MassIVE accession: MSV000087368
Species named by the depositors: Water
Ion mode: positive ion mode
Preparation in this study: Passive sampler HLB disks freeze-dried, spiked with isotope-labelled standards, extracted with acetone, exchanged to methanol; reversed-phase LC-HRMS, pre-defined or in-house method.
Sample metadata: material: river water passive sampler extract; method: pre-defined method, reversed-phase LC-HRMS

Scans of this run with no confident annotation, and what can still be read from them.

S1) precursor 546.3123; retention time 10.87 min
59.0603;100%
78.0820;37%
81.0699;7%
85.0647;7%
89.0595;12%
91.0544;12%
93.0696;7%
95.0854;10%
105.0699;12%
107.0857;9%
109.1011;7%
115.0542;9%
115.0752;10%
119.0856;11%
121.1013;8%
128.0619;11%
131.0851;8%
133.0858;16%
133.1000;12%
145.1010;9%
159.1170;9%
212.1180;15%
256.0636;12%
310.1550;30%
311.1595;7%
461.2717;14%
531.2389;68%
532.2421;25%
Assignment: By mass alone: 159.1170 C12H15+, 145.1010 C11H13+, 121.1013 C9H13+, 119.0856 C9H11+, 115.0752 C6H11O2+, 115.0542 C9H7+, 109.1011 C8H13+, 107.0857 C8H11+, 105.0699 C8H9+, 95.0854 C7H11+, 93.0696 C7H9+, 91.0544 C7H7+, 89.0595 C4H9O2+, 85.0647 C5H9O+, 81.0699 C6H9+, 59.0603 C2H7N2+.

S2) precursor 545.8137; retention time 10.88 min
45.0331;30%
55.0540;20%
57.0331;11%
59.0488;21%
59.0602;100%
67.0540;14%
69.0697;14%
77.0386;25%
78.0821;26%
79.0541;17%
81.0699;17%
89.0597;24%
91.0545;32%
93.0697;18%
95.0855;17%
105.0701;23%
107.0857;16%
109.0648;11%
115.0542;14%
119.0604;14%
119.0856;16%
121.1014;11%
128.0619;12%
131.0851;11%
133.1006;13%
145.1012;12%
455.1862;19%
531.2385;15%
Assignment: By mass alone: 145.1012 C11H13+, 121.1014 C9H13+, 119.0856 C9H11+, 119.0604 C7H7N2+, 115.0542 C9H7+, 109.0648 C7H9O+, 107.0857 C8H11+, 105.0701 C8H9+, 95.0855 C7H11+, 93.0697 C7H9+, 91.0545 C7H7+, 89.0597 C4H9O2+, 81.0699 C6H9+, 79.0541 C6H7+, 77.0386 C6H5+, 69.0697 C5H9+, 67.0540 C5H7+, 59.0602 C2H7N2+, 59.0488 C3H7O+, 57.0331 C3H5O+, 55.0540 C4H7+, 45.0331 C2H5O+. Possible markers: 91.0545 (benzyl or tropylium), 89.0597 (polyethylene glycol unit).

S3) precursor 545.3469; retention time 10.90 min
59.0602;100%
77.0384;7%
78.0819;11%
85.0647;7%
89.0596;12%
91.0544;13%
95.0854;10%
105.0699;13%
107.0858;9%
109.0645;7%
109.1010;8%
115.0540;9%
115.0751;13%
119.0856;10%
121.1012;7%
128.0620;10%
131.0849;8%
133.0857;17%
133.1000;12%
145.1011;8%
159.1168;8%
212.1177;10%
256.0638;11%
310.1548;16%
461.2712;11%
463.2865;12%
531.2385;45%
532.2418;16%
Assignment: Ion C32H49O7+, likely [M+H]+ of C32H48O7; structure open. Much of the strong signal is not assigned to this ion.

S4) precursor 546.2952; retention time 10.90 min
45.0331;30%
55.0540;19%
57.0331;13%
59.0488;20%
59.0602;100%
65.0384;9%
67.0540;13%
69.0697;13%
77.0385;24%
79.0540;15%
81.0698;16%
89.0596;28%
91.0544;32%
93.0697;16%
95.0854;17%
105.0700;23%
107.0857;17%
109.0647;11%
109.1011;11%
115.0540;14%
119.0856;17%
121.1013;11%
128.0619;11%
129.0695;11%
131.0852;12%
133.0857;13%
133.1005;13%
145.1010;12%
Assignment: By mass alone: 145.1010 C11H13+, 131.0852 C10H11+, 121.1013 C9H13+, 119.0856 C9H11+, 115.0540 C9H7+, 109.1011 C8H13+, 109.0647 C7H9O+, 107.0857 C8H11+, 105.0700 C8H9+, 95.0854 C7H11+, 93.0697 C7H9+, 91.0544 C7H7+, 89.0596 C4H9O2+, 81.0698 C6H9+, 79.0540 C6H7+, 77.0385 C6H5+, 69.0697 C5H9+, 67.0540 C5H7+, 65.0384 C5H5+, 59.0602 C2H7N2+, 59.0488 C3H7O+, 57.0331 C3H5O+, 55.0540 C4H7+, 45.0331 C2H5O+. Possible markers: 91.0544 (benzyl or tropylium), 89.0596 (polyethylene glycol unit).

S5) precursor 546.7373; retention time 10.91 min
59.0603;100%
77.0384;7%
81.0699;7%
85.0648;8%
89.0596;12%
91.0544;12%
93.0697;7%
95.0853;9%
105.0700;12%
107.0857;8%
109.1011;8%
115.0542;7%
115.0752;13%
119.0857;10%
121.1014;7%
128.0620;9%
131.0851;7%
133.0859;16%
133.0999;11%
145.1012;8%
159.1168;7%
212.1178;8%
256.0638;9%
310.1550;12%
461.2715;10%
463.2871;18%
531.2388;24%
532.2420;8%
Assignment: By mass alone: 159.1168 C12H15+, 145.1012 C11H13+, 121.1014 C9H13+, 119.0857 C9H11+, 115.0752 C6H11O2+, 115.0542 C9H7+, 109.1011 C8H13+, 107.0857 C8H11+, 105.0700 C8H9+, 95.0853 C7H11+, 93.0697 C7H9+, 91.0544 C7H7+, 89.0596 C4H9O2+, 85.0648 C5H9O+, 81.0699 C6H9+, 77.0384 C6H5+, 59.0603 C2H7N2+.

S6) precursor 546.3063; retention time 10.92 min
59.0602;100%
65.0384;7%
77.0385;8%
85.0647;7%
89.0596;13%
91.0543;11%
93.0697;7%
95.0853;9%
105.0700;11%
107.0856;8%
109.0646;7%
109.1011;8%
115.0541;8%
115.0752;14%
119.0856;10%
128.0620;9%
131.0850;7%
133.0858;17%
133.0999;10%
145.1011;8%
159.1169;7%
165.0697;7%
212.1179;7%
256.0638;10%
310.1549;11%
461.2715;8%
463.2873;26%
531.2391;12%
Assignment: By mass alone: 159.1169 C12H15+, 145.1011 C11H13+, 119.0856 C9H11+, 115.0752 C6H11O2+, 115.0541 C9H7+, 109.1011 C8H13+, 109.0646 C7H9O+, 107.0856 C8H11+, 105.0700 C8H9+, 95.0853 C7H11+, 93.0697 C7H9+, 91.0543 C7H7+, 89.0596 C4H9O2+, 85.0647 C5H9O+, 77.0385 C6H5+, 65.0384 C5H5+, 59.0602 C2H7N2+.

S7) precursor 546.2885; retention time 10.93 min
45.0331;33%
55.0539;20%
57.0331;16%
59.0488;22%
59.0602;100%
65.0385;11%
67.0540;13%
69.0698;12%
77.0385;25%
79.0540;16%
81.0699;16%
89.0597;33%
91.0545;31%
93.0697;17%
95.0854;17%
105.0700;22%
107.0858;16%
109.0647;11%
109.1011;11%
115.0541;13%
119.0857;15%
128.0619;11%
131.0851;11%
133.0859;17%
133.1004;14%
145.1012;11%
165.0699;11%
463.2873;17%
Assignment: By mass alone: 145.1012 C11H13+, 119.0857 C9H11+, 115.0541 C9H7+, 109.1011 C8H13+, 109.0647 C7H9O+, 107.0858 C8H11+, 105.0700 C8H9+, 95.0854 C7H11+, 93.0697 C7H9+, 91.0545 C7H7+, 89.0597 C4H9O2+, 81.0699 C6H9+, 79.0540 C6H7+, 77.0385 C6H5+, 69.0698 C5H9+, 67.0540 C5H7+, 65.0385 C5H5+, 59.0602 C2H7N2+, 59.0488 C3H7O+, 57.0331 C3H5O+, 55.0539 C4H7+, 45.0331 C2H5O+. Possible markers: 91.0545 (benzyl or tropylium), 89.0597 (polyethylene glycol unit).

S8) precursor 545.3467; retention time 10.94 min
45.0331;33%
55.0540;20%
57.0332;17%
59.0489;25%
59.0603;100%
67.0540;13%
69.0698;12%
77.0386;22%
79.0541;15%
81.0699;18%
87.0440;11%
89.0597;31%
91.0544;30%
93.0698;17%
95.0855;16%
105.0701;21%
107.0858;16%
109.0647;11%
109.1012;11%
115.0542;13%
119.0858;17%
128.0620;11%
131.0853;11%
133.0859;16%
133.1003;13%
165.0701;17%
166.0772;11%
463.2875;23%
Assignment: Best ion formula, uncertain: C32H49O7+. A better scan would help confirm this.
Fragment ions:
- m/z 166.0772 C13H10+•
- m/z 165.0701 C13H9+
- m/z 131.0853 C10H11+
- m/z 128.0620 C10H8+•
- m/z 119.0858 C9H11+
- m/z 115.0542 C9H7+
- m/z 109.1012 C8H13+
- m/z 109.0647 C7H9O+
- m/z 107.0858 C8H11+
- m/z 105.0701 C8H9+
- m/z 95.0855 C7H11+
- m/z 93.0698 C7H9+
- m/z 91.0544 C7H7+
- m/z 87.0440 C4H7O2+
- m/z 81.0699 C6H9+
- m/z 79.0541 C6H7+
- m/z 77.0386 C6H5+
- m/z 69.0698 C5H9+
- m/z 67.0540 C5H7+
- m/z 59.0489 C3H7O+
- m/z 57.0332 C3H5O+
- m/z 55.0540 C4H7+
- m/z 45.0331 C2H5O+

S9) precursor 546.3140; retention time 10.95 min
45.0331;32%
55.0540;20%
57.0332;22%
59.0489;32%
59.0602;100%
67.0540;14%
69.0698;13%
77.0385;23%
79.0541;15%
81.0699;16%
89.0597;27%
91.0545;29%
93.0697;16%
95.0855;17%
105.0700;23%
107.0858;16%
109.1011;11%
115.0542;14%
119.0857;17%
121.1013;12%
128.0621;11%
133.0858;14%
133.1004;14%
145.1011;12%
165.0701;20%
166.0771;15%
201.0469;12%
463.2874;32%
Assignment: By mass alone: 145.1011 C11H13+, 121.1013 C9H13+, 119.0857 C9H11+, 115.0542 C9H7+, 109.1011 C8H13+, 107.0858 C8H11+, 105.0700 C8H9+, 95.0855 C7H11+, 93.0697 C7H9+, 91.0545 C7H7+, 89.0597 C4H9O2+, 81.0699 C6H9+, 79.0541 C6H7+, 77.0385 C6H5+, 69.0698 C5H9+, 67.0540 C5H7+, 59.0602 C2H7N2+, 59.0489 C3H7O+, 57.0332 C3H5O+, 55.0540 C4H7+, 45.0331 C2H5O+. Possible markers: 91.0545 (benzyl or tropylium), 89.0597 (polyethylene glycol unit).

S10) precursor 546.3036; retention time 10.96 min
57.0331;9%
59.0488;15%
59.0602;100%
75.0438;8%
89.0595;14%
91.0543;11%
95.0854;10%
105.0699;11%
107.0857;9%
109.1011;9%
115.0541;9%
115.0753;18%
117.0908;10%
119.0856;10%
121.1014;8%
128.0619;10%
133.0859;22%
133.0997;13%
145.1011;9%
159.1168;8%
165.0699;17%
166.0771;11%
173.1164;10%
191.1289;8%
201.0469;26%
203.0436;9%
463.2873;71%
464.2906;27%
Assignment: By mass alone: 159.1168 C12H15+, 145.1011 C11H13+, 121.1014 C9H13+, 119.0856 C9H11+, 117.0908 C6H13O2+, 115.0753 C6H11O2+, 115.0541 C9H7+, 109.1011 C8H13+, 107.0857 C8H11+, 105.0699 C8H9+, 95.0854 C7H11+, 91.0543 C7H7+, 89.0595 C4H9O2+, 75.0438 C3H7O2+, 59.0602 C2H7N2+, 59.0488 C3H7O+, 57.0331 C3H5O+.

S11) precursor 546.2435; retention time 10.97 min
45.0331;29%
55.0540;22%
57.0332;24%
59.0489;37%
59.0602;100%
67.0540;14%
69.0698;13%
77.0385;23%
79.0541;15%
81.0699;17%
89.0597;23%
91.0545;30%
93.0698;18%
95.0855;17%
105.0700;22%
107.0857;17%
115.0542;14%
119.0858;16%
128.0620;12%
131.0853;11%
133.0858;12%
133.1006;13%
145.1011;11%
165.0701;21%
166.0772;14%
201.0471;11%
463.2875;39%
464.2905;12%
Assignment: By mass alone: 165.0701 C13H9+, 145.1011 C11H13+, 131.0853 C10H11+, 119.0858 C9H11+, 115.0542 C9H7+, 107.0857 C8H11+, 105.0700 C8H9+, 95.0855 C7H11+, 93.0698 C7H9+, 91.0545 C7H7+, 89.0597 C4H9O2+, 81.0699 C6H9+, 79.0541 C6H7+, 77.0385 C6H5+, 69.0698 C5H9+, 67.0540 C5H7+, 59.0602 C2H7N2+, 59.0489 C3H7O+, 57.0332 C3H5O+, 55.0540 C4H7+, 45.0331 C2H5O+. Possible markers: 91.0545 (benzyl or tropylium), 89.0597 (polyethylene glycol unit).

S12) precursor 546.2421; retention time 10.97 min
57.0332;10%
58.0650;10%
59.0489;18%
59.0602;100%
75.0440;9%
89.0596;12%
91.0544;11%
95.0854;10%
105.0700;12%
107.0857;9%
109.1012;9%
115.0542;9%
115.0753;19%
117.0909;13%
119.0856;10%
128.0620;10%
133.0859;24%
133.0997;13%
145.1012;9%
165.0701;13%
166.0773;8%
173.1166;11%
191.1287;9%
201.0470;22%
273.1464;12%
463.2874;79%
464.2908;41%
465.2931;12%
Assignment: By mass alone: 145.1012 C11H13+, 119.0856 C9H11+, 117.0909 C6H13O2+, 115.0753 C6H11O2+, 115.0542 C9H7+, 109.1012 C8H13+, 107.0857 C8H11+, 105.0700 C8H9+, 95.0854 C7H11+, 91.0544 C7H7+, 89.0596 C4H9O2+, 75.0440 C3H7O2+, 59.0602 C2H7N2+, 59.0489 C3H7O+, 58.0650 C3H8N+, 57.0332 C3H5O+.

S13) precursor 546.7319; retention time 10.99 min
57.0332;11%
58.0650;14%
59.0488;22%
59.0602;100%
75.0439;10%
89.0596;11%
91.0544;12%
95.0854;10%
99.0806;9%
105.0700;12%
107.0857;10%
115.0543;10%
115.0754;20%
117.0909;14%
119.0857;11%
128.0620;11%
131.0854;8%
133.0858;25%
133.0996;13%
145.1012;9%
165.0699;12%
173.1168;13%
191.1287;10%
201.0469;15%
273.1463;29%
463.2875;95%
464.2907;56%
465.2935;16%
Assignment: By mass alone: 145.1012 C11H13+, 131.0854 C10H11+, 119.0857 C9H11+, 117.0909 C6H13O2+, 115.0754 C6H11O2+, 115.0543 C9H7+, 107.0857 C8H11+, 105.0700 C8H9+, 99.0806 C6H11O+, 95.0854 C7H11+, 91.0544 C7H7+, 89.0596 C4H9O2+, 75.0439 C3H7O2+, 59.0602 C2H7N2+, 59.0488 C3H7O+, 58.0650 C3H8N+, 57.0332 C3H5O+.

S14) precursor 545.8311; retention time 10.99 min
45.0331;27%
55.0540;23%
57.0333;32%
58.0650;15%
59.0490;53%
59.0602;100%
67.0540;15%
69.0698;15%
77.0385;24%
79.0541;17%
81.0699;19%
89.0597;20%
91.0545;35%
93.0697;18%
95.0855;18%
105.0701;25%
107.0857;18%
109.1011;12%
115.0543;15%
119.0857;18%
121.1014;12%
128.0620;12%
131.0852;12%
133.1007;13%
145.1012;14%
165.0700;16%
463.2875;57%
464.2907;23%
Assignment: By mass alone: 145.1012 C11H13+, 131.0852 C10H11+, 121.1014 C9H13+, 119.0857 C9H11+, 115.0543 C9H7+, 109.1011 C8H13+, 107.0857 C8H11+, 105.0701 C8H9+, 95.0855 C7H11+, 93.0697 C7H9+, 91.0545 C7H7+, 89.0597 C4H9O2+, 81.0699 C6H9+, 79.0541 C6H7+, 77.0385 C6H5+, 69.0698 C5H9+, 67.0540 C5H7+, 59.0602 C2H7N2+, 59.0490 C3H7O+, 58.0650 C3H8N+, 57.0333 C3H5O+, 55.0540 C4H7+, 45.0331 C2H5O+. Possible markers: 91.0545 (benzyl or tropylium), 89.0597 (polyethylene glycol unit).

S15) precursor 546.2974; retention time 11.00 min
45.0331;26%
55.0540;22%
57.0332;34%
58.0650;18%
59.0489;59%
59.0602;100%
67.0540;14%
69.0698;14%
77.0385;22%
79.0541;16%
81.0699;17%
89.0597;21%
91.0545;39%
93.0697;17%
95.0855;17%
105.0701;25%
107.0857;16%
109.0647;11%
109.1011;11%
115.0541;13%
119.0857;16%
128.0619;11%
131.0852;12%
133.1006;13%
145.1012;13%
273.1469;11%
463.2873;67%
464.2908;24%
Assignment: By mass alone: 145.1012 C11H13+, 131.0852 C10H11+, 119.0857 C9H11+, 115.0541 C9H7+, 109.1011 C8H13+, 109.0647 C7H9O+, 107.0857 C8H11+, 105.0701 C8H9+, 95.0855 C7H11+, 93.0697 C7H9+, 91.0545 C7H7+, 89.0597 C4H9O2+, 81.0699 C6H9+, 79.0541 C6H7+, 77.0385 C6H5+, 69.0698 C5H9+, 67.0540 C5H7+, 59.0602 C2H7N2+, 59.0489 C3H7O+, 58.0650 C3H8N+, 57.0332 C3H5O+, 55.0540 C4H7+, 45.0331 C2H5O+. Possible markers: 91.0545 (benzyl or tropylium), 89.0597 (polyethylene glycol unit).

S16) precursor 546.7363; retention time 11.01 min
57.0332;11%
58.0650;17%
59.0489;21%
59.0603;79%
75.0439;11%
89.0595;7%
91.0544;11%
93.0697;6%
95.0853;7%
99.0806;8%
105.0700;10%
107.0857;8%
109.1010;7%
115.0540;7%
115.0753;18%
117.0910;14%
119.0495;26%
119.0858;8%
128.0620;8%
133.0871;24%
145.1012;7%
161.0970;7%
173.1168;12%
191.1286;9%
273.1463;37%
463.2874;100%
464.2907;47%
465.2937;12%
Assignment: By mass alone: 145.1012 C11H13+, 119.0858 C9H11+, 117.0910 C6H13O2+, 115.0753 C6H11O2+, 115.0540 C9H7+, 109.1010 C8H13+, 107.0857 C8H11+, 105.0700 C8H9+, 99.0806 C6H11O+, 95.0853 C7H11+, 93.0697 C7H9+, 91.0544 C7H7+, 89.0595 C4H9O2+, 75.0439 C3H7O2+, 59.0603 C2H7N2+, 59.0489 C3H7O+, 58.0650 C3H8N+, 57.0332 C3H5O+.

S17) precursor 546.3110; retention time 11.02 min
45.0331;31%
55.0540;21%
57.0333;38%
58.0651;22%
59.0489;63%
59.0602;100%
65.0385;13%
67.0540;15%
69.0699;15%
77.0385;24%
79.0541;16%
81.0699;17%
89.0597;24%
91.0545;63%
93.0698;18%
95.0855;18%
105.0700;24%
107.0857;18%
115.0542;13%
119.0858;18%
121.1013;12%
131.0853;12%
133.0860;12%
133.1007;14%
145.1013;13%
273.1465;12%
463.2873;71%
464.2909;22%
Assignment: By mass alone: 145.1013 C11H13+, 131.0853 C10H11+, 121.1013 C9H13+, 119.0858 C9H11+, 115.0542 C9H7+, 107.0857 C8H11+, 105.0700 C8H9+, 95.0855 C7H11+, 93.0698 C7H9+, 91.0545 C7H7+, 89.0597 C4H9O2+, 81.0699 C6H9+, 79.0541 C6H7+, 77.0385 C6H5+, 69.0699 C5H9+, 67.0540 C5H7+, 65.0385 C5H5+, 59.0602 C2H7N2+, 59.0489 C3H7O+, 58.0651 C3H8N+, 57.0333 C3H5O+, 55.0540 C4H7+, 45.0331 C2H5O+. Possible markers: 91.0545 (benzyl or tropylium), 89.0597 (polyethylene glycol unit).

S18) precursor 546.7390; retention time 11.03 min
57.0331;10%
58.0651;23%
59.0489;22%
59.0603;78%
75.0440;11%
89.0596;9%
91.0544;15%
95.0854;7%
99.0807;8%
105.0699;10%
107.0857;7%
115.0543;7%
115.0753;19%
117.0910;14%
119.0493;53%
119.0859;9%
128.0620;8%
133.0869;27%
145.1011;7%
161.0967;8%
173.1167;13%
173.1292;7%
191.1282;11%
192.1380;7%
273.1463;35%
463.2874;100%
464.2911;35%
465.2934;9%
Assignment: By mass alone: 145.1011 C11H13+, 119.0859 C9H11+, 117.0910 C6H13O2+, 115.0753 C6H11O2+, 115.0543 C9H7+, 107.0857 C8H11+, 105.0699 C8H9+, 99.0807 C6H11O+, 95.0854 C7H11+, 91.0544 C7H7+, 89.0596 C4H9O2+, 75.0440 C3H7O2+, 59.0603 C2H7N2+, 59.0489 C3H7O+, 58.0651 C3H8N+, 57.0331 C3H5O+. Possible markers: 91.0544 (benzyl or tropylium).

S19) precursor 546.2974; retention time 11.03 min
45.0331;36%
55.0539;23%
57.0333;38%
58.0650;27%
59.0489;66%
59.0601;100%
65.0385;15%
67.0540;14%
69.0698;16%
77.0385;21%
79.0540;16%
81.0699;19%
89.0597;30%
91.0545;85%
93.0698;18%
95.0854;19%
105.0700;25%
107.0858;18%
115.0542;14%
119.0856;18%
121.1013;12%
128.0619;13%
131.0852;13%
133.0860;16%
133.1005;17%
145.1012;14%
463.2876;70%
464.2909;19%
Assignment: By mass alone: 145.1012 C11H13+, 131.0852 C10H11+, 121.1013 C9H13+, 119.0856 C9H11+, 115.0542 C9H7+, 107.0858 C8H11+, 105.0700 C8H9+, 95.0854 C7H11+, 93.0698 C7H9+, 91.0545 C7H7+, 89.0597 C4H9O2+, 81.0699 C6H9+, 79.0540 C6H7+, 77.0385 C6H5+, 69.0698 C5H9+, 67.0540 C5H7+, 65.0385 C5H5+, 59.0601 C2H7N2+, 59.0489 C3H7O+, 58.0650 C3H8N+, 57.0333 C3H5O+, 55.0539 C4H7+, 45.0331 C2H5O+. Possible markers: 91.0545 (benzyl or tropylium), 89.0597 (polyethylene glycol unit).
